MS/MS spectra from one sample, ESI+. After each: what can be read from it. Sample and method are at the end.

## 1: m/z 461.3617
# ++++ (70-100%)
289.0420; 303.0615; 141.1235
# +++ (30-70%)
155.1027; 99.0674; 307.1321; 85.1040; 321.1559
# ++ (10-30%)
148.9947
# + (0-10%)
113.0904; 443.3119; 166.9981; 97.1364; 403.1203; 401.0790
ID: Ion formula C29H49O4+; adduct and structure open. This scan alone may not settle the call. Much of the strong signal is not assigned to this ion. Observed at 1303 s.

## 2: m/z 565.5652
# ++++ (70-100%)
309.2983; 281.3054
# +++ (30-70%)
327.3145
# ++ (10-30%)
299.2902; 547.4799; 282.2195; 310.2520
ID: Ion formula C36H73N2O2+; adduct and structure open. This scan alone may not settle the call. Observed at 1366 s.

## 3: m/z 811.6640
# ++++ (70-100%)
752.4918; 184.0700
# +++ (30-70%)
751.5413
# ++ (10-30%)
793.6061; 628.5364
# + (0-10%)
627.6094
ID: Ion formula C47H92N2O6P+; adduct and structure open. This scan alone may not settle the call. Much of the strong signal is not assigned to this ion. Observed at 1324 s.

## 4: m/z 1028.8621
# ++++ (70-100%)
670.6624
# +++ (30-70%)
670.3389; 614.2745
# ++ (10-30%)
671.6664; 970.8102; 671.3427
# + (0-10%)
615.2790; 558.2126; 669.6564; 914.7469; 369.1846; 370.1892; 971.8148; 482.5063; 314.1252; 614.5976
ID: Tentative composition C67H114NO6+. This scan alone may not settle the call. Observed at 1334 s.

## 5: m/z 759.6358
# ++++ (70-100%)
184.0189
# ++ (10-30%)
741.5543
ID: Tentative composition C43H88N2O6P+. Observed at 1327 s.

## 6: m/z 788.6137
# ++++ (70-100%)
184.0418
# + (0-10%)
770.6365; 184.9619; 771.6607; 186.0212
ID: Tentative composition C44H87NO8P+. This scan alone may not settle the call. Much of the strong signal is not assigned to this ion. Observed at 1330 s.

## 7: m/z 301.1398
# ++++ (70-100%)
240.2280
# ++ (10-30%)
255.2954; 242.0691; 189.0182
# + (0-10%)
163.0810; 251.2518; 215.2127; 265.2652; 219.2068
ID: Ion formula C16H22NaO4+; adduct and structure open. Another ion of the same compound would help confirm this. Observed at 1305 s.

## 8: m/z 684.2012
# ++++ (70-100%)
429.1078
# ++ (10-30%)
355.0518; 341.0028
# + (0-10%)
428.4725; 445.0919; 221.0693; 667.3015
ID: Likely siloxane background ion. This scan alone may not settle the call. (p = 0.93). Observed at 1304 s.

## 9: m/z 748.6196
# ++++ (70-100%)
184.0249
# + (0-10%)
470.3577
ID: Tentative composition C42H87NO7P+. This scan alone may not settle the call. Observed at 1361 s.

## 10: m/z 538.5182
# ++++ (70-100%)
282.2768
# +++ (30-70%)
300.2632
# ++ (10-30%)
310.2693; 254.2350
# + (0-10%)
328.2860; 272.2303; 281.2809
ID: Ion formula C34H68NO3+; adduct and structure open. Observed at 1341 s.

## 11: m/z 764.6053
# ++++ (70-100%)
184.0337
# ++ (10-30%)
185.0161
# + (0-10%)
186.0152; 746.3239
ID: Tentative composition C42H85NO8P+. What was isolated is the M+2 isotope of that ion. Observed at 1311 s.

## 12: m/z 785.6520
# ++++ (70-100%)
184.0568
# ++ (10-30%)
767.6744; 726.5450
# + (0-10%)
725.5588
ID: Ion formula C45H90N2O6P+; adduct and structure open. Much of the strong signal is not assigned to this ion. Observed at 1319 s.

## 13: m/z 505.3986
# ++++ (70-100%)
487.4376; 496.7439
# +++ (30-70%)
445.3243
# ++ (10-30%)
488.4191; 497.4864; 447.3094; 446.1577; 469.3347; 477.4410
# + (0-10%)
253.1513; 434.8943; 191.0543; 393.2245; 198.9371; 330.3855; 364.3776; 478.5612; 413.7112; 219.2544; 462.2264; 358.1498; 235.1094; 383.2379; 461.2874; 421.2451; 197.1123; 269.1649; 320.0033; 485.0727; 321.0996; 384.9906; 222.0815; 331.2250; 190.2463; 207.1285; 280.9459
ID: Tentative composition C30H53N2O4+. This scan alone may not settle the call. Much of the strong signal is not assigned to this ion. Observed at 1327 s.

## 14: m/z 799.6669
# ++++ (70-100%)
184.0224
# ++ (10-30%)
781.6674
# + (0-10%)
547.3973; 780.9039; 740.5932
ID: Tentative composition C46H92N2O6P+. This scan alone may not settle the call. Observed at 1356 s.

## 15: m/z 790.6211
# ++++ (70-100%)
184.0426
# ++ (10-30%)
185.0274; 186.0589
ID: Tentative composition C44H87NO8P+. What was isolated is the M+2 isotope of that ion. (p = 0.61). Observed at 1324 s.

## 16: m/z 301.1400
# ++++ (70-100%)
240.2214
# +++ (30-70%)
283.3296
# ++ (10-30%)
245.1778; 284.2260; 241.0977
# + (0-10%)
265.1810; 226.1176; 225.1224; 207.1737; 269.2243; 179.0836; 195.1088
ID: Ion formula C16H22NaO4+; adduct and structure open. Another ion of the same compound would help confirm this. Observed at 1342 s.

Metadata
Instrument: LTQ Velos ETD
Run type: pooled QC
Method: lipidomics LC-MS/MS positive mode
Title: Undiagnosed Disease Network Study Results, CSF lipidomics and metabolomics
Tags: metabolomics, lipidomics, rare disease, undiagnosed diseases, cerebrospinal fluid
